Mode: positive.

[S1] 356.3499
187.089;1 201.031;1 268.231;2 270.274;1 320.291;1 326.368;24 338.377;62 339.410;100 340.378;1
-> Best ion formula, uncertain: C22H46NO2+. Much of the strong signal is not assigned to this ion. Retention time: 2709 s.

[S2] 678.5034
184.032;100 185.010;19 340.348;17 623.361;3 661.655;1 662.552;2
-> Best ion formula, uncertain: C36H73NO8P+. A better scan would help confirm this. Retention time: 2766 s.

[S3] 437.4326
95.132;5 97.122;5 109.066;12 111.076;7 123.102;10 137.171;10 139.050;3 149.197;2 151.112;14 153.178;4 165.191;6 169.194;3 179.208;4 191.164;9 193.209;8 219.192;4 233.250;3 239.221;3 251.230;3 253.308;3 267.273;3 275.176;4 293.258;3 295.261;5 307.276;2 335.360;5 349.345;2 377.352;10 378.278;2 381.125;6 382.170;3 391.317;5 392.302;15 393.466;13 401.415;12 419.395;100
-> Ion formula C29H57O2+; adduct and structure open. A better scan would help confirm this. Much of the strong signal is not assigned to this ion. Retention time: 2724 s.

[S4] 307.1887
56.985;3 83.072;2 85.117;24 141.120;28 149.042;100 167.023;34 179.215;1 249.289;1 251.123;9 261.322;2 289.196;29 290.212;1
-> Best ion formula, uncertain: C18H27O4+. A better scan would help confirm this. Much of the strong signal is not assigned to this ion. Retention time: 2702 s.

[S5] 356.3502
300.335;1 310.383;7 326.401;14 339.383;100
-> Ion formula C22H46NO2+; adduct and structure open. Much of the strong signal is not assigned to this ion. Retention time: 2774 s.

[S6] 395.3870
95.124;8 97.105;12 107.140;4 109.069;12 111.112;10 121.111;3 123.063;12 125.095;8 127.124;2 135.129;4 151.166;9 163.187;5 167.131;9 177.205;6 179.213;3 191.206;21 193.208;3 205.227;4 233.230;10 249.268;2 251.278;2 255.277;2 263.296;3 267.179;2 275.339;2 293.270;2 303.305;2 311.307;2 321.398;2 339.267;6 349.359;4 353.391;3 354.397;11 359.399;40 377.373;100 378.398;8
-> Ion formula C26H51O2+; adduct and structure open. A better scan would help confirm this. Retention time: 2703 s.

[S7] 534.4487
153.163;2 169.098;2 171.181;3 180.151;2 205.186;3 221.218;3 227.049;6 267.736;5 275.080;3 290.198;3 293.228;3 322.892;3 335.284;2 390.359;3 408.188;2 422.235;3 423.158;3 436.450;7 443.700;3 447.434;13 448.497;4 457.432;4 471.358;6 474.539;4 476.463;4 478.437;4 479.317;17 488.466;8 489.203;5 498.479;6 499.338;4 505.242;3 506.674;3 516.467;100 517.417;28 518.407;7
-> Best ion formula, uncertain: C33H60NO4+. Much of the strong signal is not assigned to this ion. Retention time: 2728 s.

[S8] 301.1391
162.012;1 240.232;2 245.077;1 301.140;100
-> Ion C16H22NaO4+, likely [M+Na]+ of C16H22O4; structure open. Retention time: 2725 s.

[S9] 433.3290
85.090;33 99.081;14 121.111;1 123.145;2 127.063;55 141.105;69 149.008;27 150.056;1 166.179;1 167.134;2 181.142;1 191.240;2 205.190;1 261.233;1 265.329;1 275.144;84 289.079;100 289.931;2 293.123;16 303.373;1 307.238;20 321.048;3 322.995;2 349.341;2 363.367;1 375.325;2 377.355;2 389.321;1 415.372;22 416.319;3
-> Ion formula C27H45O4+; adduct and structure open. A better scan would help confirm this. Much of the strong signal is not assigned to this ion. Retention time: 2736 s.

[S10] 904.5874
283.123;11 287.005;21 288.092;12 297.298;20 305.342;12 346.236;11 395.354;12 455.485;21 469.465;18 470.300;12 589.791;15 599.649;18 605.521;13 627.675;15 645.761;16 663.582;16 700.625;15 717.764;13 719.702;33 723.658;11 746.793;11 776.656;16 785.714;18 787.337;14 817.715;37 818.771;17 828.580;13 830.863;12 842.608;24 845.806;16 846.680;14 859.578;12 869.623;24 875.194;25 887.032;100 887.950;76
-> Best ion formula, uncertain: C47H87NO13P+. Much of the strong signal is not assigned to this ion. Retention time: 2761 s.

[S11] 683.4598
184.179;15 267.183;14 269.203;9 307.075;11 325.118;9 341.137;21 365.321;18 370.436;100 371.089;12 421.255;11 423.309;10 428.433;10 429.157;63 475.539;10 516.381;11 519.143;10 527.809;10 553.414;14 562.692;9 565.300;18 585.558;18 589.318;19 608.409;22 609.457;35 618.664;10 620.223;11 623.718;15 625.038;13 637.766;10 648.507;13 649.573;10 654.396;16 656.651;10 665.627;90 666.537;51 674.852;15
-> Ion formula C40H63N2O7+; adduct and structure open. This ion alone may not settle the call. Much of the strong signal is not assigned to this ion. Retention time: 2676 s.

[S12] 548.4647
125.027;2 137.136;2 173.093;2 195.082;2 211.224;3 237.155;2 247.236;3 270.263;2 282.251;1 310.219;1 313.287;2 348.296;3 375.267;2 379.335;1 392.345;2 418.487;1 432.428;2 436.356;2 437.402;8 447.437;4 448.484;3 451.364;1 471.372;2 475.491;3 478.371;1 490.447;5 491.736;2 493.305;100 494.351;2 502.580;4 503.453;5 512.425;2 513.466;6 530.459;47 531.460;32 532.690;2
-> Best ion formula, uncertain: C34H62NO4+. Retention time: 2718 s.

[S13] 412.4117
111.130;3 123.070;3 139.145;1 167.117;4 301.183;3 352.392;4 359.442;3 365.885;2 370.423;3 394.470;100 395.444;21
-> Best ion formula, uncertain: C26H54NO2+. A better scan would help confirm this. Much of the strong signal is not assigned to this ion. Retention time: 2748 s.

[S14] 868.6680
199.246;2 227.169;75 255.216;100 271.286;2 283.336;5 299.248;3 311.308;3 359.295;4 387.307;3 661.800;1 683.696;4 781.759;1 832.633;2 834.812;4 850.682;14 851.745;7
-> Ion formula C46H94NO13+; adduct and structure open. A better scan would help confirm this. Much of the strong signal is not assigned to this ion. Retention time: 2681 s.

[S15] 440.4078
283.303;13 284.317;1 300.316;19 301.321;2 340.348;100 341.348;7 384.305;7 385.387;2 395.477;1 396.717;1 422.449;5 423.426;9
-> Ion formula C27H54NO3+; adduct and structure open. A better scan would help confirm this. Much of the strong signal is not assigned to this ion. Retention time: 2689 s.

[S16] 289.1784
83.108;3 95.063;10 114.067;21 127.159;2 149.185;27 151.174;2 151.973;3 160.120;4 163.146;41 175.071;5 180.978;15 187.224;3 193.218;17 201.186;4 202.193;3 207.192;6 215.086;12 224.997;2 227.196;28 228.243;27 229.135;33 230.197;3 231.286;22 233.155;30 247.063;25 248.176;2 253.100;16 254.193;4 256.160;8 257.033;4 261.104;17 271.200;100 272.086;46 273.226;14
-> Best ion formula, uncertain: C18H25O3+. A better scan would help confirm this. Much of the strong signal is not assigned to this ion. Retention time: 2737 s.

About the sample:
Organism: Homo sapiens
MS platform: LTQ Orbitrap Velos
Study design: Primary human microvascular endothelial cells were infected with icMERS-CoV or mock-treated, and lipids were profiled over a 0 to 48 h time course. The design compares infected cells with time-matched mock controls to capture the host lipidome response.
Time: 24 h
Extract: MPLEx chloroform phase (lipids)
Treatment: icMERS-CoV infection
Method: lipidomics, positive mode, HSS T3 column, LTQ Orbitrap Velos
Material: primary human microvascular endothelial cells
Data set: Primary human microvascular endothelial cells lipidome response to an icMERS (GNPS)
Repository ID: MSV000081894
